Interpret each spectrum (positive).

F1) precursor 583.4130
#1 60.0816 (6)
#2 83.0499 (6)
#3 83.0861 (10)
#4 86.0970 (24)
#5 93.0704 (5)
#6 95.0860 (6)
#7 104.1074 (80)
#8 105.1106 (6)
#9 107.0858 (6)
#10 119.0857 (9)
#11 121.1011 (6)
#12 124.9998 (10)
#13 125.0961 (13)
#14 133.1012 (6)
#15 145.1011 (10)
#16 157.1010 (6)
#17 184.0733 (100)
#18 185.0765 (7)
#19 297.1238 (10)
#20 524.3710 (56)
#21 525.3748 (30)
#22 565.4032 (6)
Low-mass fragments fit 145.1011 C11H13+, 133.1012 C10H13+, 125.0961 C8H13O+, 121.1011 C9H13+, 119.0857 C9H11+, 107.0858 C8H11+, 104.1074 C5H14NO+, 95.0860 C7H11+, 86.0970 C5H12N+, 83.0861 C6H11+, 83.0499 C5H7O+. Commonly read as 104.1074 (choline), though other structures fit. Eluted at 296 s.

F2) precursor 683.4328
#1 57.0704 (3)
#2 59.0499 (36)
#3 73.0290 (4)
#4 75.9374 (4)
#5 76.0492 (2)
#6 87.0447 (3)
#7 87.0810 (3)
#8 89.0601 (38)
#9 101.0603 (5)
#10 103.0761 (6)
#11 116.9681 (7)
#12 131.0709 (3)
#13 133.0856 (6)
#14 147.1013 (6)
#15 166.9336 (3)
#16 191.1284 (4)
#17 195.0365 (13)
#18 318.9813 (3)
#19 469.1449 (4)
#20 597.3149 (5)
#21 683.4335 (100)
[M+Na]+ of C35H64O11; a weak lead is CC(C)CCCCCCc1ccc(OCCOCCOCCOCCOCCOCCOCCOCCOCCOCCO)cc1 or something close to it. This ion alone may not settle the call. Eluted at 193 s.
Peaks: 683.4335: C35H64NaO11+ precursor; 191.1284: C9H19O4+; 147.1013: C7H15O3+; 133.0856: C6H13O3+; 131.0709: C6H11O3+; 103.0761: C5H11O2+; 101.0603: C5H9O2+; 89.0601: C4H9O2+; 87.0810: C5H11O+; 87.0447: C4H7O2+; 73.0290: C3H5O2+; 59.0499: C3H7O+; 57.0704: C4H9+

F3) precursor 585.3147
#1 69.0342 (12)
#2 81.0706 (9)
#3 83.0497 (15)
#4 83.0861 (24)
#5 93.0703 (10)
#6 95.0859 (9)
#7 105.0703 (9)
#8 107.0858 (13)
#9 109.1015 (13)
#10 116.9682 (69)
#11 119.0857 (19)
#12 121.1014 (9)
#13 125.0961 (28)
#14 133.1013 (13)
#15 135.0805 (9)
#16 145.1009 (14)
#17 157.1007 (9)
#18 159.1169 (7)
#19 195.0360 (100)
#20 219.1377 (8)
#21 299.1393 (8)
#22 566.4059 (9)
Low-mass fragments fit 159.1169 C12H15+, 135.0805 C9H11O+, 133.1013 C10H13+, 125.0961 C8H13O+, 121.1014 C9H13+, 119.0857 C9H11+, 109.1015 C8H13+, 107.0858 C8H11+, 105.0703 C8H9+, 95.0859 C7H11+, 93.0703 C7H9+, 83.0861 C6H11+, 83.0497 C5H7O+, 81.0706 C6H9+, 69.0342 C4H5O+. Eluted at 293 s.

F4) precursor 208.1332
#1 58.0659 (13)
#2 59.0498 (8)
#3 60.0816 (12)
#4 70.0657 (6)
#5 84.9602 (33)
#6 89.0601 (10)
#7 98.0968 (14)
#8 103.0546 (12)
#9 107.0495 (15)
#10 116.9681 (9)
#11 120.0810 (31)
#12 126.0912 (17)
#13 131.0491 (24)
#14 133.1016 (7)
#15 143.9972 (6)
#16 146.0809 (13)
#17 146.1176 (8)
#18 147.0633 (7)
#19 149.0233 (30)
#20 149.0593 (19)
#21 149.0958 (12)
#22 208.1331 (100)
Ion formula probably C12H18NO2+. Eluted at 110 s.
Peaks: 208.1331: C12H18NO2+ precursor; 149.0958: C10H13O+ loss of C2H5NO; 149.0593: C9H9O2+ loss of C3H9N; 133.1016: C10H13+ loss of C2H5NO2; 131.0491: C9H7O+ loss of C3H11NO; 126.0912: C7H12NO+ loss of C5H6O; 120.0810: C8H10N+ loss of C4H8O2; 107.0495: C7H7O+; 103.0546: C8H7+; 98.0968: C6H12N+; 70.0657: C4H8N+; 60.0816: C3H10N+; 59.0498: C3H7O+; 58.0659: C3H8N+

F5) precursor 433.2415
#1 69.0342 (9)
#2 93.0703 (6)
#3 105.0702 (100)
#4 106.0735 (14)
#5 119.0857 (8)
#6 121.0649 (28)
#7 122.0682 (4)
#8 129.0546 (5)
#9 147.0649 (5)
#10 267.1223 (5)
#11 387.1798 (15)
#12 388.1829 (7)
Likely formula C24H30O6 ([M+NH4]+, ion C24H34NO6+). The selected precursor is its M+1 isotope peak. Eluted at 118 s.

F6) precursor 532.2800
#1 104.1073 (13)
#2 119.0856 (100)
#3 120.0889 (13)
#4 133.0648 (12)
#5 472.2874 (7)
Low-mass fragments fit 133.0648 C9H9O+, 119.0856 C9H11+, 104.1073 C5H14NO+. Tentative formulas, best first: C31H38N3O5+ (76% of fragment height). Eluted at 274 s.

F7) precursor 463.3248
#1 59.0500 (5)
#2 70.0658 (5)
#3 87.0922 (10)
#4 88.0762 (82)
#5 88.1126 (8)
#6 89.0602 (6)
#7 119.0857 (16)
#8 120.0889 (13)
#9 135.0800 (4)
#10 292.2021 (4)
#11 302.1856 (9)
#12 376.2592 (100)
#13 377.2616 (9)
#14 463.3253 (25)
Low-mass fragments fit 119.0857 C9H11+, 89.0602 C4H9O2+, 88.1126 C5H14N+, 88.0762 C4H10NO+, 87.0922 C4H11N2+, 70.0658 C4H8N+. Eluted at 123 s.

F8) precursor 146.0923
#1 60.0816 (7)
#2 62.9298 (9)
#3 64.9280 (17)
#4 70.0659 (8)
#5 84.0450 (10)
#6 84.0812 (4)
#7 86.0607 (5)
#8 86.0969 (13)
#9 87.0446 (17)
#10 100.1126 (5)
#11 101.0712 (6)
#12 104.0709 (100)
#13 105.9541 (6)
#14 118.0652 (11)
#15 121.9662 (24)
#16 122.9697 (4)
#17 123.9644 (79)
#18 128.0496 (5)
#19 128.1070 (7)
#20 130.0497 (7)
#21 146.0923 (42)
Ion formula probably C5H12N3O2+. This ion alone may not settle the call. Eluted at 107 s.

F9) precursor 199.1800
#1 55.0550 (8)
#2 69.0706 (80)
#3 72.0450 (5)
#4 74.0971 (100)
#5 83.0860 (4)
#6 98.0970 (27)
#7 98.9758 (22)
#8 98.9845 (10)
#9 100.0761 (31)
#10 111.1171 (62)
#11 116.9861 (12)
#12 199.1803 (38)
Likely formula C11H22N2O ([M+H]+, ion C11H23N2O+). Eluted at 228 s.
Peaks: 199.1803: C11H23N2O+ precursor; 111.1171: C8H15+ loss of C3H8N2O; 100.0761: C5H10NO+ loss of C6H13N; 98.0970: C6H12N+; 83.0860: C6H11+; 74.0971: C4H12N+; 72.0450: C3H6NO+; 69.0706: C5H9+; 55.0550: C4H7+
Structure candidates for C11H22N2O [M+H]+, most likely first: 0.18 3-cyclohexyl-1,1-diethylurea, CCN(CC)C(=O)NC1CCCCC1; 0.82 none of these

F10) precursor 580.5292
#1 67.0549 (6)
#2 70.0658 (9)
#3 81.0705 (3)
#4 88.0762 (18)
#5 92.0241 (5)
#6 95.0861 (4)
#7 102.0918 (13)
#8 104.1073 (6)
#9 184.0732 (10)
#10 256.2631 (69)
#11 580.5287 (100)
Low-mass fragments fit 104.1073 C5H14NO+, 102.0918 C5H12NO+, 95.0861 C7H11+, 92.0241 C4H2N3+, 88.0762 C4H10NO+, 70.0658 C4H8N+, 67.0549 C5H7+. Eluted at 517 s.

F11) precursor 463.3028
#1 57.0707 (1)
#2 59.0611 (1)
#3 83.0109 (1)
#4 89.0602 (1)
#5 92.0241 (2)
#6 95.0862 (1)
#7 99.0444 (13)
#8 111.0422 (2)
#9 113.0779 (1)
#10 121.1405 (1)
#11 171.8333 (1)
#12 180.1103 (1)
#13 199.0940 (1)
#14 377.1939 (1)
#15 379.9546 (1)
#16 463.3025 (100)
Ion formula probably C25H44NaO6+. This scan alone may not settle the call. Eluted at 210 s.
Peaks: 463.3025: C25H44NaO6+ precursor; 377.1939: C19H30NaO6+ loss of C6H14; 199.0940: C8H16NaO4+; 111.0422: C4H8NaO2+; 99.0444: C5H7O2+; 95.0862: C7H11+; 83.0109: C2H4NaO2+; 57.0707: C4H9+

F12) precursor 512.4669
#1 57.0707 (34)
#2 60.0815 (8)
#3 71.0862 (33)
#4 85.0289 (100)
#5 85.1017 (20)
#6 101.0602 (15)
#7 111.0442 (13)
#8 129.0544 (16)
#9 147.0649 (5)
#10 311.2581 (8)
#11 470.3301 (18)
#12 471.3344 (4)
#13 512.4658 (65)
Low-mass fragments fit 111.0442 C6H7O2+, 101.0602 C5H9O2+, 85.1017 C6H13+, 85.0289 C4H5O2+, 71.0862 C5H11+, 60.0815 C3H10N+. Commonly read as 85.0289 (the acylcarnitine marker), though other structures fit. Eluted at 620 s.

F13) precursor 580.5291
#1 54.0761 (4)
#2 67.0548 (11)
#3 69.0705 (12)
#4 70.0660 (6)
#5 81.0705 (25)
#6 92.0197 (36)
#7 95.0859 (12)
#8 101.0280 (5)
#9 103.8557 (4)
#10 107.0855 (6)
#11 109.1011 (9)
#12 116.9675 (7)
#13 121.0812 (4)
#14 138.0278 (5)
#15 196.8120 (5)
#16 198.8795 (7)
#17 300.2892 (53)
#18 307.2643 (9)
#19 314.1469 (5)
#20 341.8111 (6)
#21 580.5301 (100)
Ion formula probably C36H70NO4+. Eluted at 592 s.

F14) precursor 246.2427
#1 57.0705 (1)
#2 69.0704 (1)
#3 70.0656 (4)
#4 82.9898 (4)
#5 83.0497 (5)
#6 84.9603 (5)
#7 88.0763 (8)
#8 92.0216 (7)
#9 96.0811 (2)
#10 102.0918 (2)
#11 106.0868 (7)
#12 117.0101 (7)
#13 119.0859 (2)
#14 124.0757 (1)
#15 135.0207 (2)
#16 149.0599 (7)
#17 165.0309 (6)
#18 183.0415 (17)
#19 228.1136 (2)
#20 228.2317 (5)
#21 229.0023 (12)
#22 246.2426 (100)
Ion formula probably C14H32NO2+. Eluted at 125 s.

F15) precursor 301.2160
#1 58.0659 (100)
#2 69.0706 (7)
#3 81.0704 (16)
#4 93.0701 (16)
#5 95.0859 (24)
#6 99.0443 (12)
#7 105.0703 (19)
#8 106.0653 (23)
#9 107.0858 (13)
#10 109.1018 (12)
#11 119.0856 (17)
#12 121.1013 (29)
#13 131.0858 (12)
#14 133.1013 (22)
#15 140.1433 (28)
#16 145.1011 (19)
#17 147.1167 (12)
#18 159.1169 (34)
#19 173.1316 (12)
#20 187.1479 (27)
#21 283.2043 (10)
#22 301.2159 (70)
Composition C20H29O2+; not identified further. Eluted at 142 s.
Peaks: 301.2159: C20H29O2+ precursor; 187.1479: C14H19+; 159.1169: C12H15+; 147.1167: C11H15+; 145.1011: C11H13+; 133.1013: C10H13+; 131.0858: C10H11+; 121.1013: C9H13+; 119.0856: C9H11+; 109.1018: C8H13+; 107.0858: C8H11+; 105.0703: C8H9+; 99.0443: C5H7O2+; 95.0859: C7H11+; 93.0701: C7H9+; 81.0704: C6H9+; 69.0706: C5H9+

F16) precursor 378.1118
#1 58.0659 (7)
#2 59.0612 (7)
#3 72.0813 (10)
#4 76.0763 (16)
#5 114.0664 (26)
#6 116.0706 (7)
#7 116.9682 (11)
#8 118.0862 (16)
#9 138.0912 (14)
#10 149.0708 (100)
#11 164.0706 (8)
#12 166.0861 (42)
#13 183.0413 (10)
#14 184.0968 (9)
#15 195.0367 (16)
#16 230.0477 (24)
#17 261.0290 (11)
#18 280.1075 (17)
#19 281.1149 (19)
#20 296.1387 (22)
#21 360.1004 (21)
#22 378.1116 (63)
Likely formula C17H19N3O5S ([M+H]+, ion C17H20N3O5S+). Eluted at 100 s.
Peaks: 378.1116: C17H20N3O5S+ precursor; 281.1149: C13H17N2O5+ loss of C4H3NS; 184.0968: C9H14NO3+; 183.0413: C7H7N2O4+; 166.0861: C9H12NO2+; 164.0706: C9H10NO2+; 149.0708: C8H9N2O+; 138.0912: C8H12NO+; 118.0862: C5H12NO2+; 114.0664: C4H8N3O+; 76.0763: C3H10NO+; 72.0813: C4H10N+; 59.0612: C2H7N2+; 58.0659: C3H8N+
Structure candidates for C17H19N3O5S [M+H]+, most likely first: 0.15 COc1ccc2nc(S(=O)(=O)Cc3ncc(CO)c(OC)c3C)[nH]c2c1; 0.03 COc1ccc2nc(S(=O)Cc3ncc(CO)c(OC)c3CO)[nH]c2c1 (in silico); 0.03 COc1ccc2nc(S(=O)Cc3c(CO)c(OC)c(C)c[n+]3[O-])[nH]c2c1 (in silico); 0.79 none of these

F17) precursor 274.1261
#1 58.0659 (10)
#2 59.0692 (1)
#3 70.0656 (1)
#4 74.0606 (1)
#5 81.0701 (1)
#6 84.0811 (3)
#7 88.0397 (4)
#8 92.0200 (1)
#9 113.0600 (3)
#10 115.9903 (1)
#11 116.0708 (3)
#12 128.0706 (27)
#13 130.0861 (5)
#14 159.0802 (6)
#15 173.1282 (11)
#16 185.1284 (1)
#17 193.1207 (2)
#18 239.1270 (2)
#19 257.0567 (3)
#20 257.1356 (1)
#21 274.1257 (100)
Ion formula probably C10H21NNaO6+. This ion alone may not settle the call. Eluted at 106 s.
Peaks: 274.1257: C10H21NNaO6+ precursor; 130.0861: C6H12NO2+; 128.0706: C6H10NO2+; 116.0708: C5H10NO2+; 113.0600: C6H9O2+; 88.0397: C3H6NO2+; 84.0811: C5H10N+; 81.0701: C6H9+; 74.0606: C3H8NO+; 70.0656: C4H8N+; 58.0659: C3H8N+

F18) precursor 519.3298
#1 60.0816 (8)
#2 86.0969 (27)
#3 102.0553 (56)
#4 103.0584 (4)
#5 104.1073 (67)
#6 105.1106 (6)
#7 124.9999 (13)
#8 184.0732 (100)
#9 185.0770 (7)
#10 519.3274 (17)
Low-mass fragments fit 104.1073 C5H14NO+, 102.0553 C4H8NO2+, 86.0969 C5H12N+. Commonly read as 104.1073 (choline), though other structures fit. Eluted at 179 s.

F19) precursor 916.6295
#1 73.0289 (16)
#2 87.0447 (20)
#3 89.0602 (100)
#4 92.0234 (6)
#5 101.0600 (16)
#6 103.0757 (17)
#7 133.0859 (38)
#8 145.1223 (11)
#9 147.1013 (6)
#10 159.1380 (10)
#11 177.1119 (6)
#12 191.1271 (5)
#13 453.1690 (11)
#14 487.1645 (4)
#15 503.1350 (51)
Low-mass fragments fit 159.1380 C9H19O2+, 145.1223 C8H17O2+, 133.0859 C6H13O3+, 103.0757 C5H11O2+, 101.0600 C5H9O2+, 89.0602 C4H9O2+, 87.0447 C4H7O2+, 73.0289 C3H5O2+. Commonly read as 133.0859 (polyethylene glycol unit), 89.0602 (polyethylene glycol unit), though other structures fit. Eluted at 129 s.

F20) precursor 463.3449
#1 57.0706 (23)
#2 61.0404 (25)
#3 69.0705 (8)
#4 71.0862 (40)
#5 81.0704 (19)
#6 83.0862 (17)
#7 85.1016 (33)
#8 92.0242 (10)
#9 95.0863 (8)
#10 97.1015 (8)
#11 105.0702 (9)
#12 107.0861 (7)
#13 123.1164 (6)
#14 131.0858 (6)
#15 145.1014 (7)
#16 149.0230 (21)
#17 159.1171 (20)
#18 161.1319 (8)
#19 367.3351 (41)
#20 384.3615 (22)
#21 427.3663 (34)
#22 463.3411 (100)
Low-mass fragments fit 159.1171 C12H15+, 145.1014 C11H13+, 131.0858 C10H11+, 107.0861 C8H11+, 105.0702 C8H9+, 97.1015 C7H13+, 95.0863 C7H11+, 92.0242 C4H2N3+, 85.1016 C6H13+, 83.0862 C6H11+, 81.0704 C6H9+, 71.0862 C5H11+, 69.0705 C5H9+. Eluted at 545 s.

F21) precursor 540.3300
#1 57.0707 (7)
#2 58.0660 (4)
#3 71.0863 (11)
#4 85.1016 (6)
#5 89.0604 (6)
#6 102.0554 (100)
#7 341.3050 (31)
Likely formula C25H50NO9P ([M+H]+, ion C25H51NO9P+). Likely class: Glycerophospholipids. Eluted at 271 s.
Peaks: 341.3050: C21H41O3+; 102.0554: C4H8NO2+; 89.0604: C4H9O2+; 85.1016: C6H13+; 71.0863: C5H11+; 58.0660: C3H8N+; 57.0707: C4H9+
Structure candidates for C25H50NO9P [M+H]+, most likely first: 0.28 CCCCCCCCCCCCCCCCCC(=O)OCC(O)COP(=O)(O)OC(C)C(N)C(=O)O; 0.09 CCCCCCCCCCCCCCCCCC(=O)OCC(O)COP(=O)(O)OCC(NC)C(=O)O; 0.03 CCCCCCCCCCCCCCCCCC(=O)OCC(O)COP(=O)(O)OCC(N)C(=O)OC; 0.60 none of these

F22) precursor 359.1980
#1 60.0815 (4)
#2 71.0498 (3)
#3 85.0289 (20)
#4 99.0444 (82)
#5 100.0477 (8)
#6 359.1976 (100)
Ion formula probably C20H27N2O4+. Eluted at 151 s.
Peaks: 359.1976: C20H27N2O4+ precursor; 99.0444: C5H7O2+; 85.0289: C4H5O2+; 71.0498: C4H7O+; 60.0815: C3H10N+

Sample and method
Sample origin: Homo sapiens
Acquired on: Q-Exactive MS
Study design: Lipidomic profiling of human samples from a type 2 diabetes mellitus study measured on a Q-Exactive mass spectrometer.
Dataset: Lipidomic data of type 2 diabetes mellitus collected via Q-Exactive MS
Tags: metabolomics
